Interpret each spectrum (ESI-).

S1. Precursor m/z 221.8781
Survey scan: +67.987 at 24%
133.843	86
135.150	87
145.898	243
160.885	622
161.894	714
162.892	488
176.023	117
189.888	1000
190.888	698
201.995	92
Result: Likely inorganic or metal-containing ion. Estimated probability 0.80. Retention 23.4 min. Collision energy 21.5.

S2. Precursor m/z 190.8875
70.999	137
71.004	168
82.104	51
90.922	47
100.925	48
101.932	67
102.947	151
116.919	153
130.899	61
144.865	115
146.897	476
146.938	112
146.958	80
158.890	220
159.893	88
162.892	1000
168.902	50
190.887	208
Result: Likely inorganic or metal-containing ion. Estimated probability 0.80. The spectrum may be mixed. Retention 23.4 min. Collision energy 21.5.

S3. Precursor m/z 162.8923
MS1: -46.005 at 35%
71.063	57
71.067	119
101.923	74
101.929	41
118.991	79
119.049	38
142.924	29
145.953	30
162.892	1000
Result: Likely inorganic or metal-containing ion. A better scan would help confirm this. Estimated probability 0.78. Retention 23.4 min. Collision energy 21.5.

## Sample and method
Source: Solanum lycopersicum
Mass spectrometer: Thermo Q Exactive Plus Orbitrap
Method: C30 reversed phase, negative mode
Material: roots
Treatment: control (no waterlogging)
Extract: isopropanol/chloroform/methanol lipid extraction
Strain: Moneymaker
Run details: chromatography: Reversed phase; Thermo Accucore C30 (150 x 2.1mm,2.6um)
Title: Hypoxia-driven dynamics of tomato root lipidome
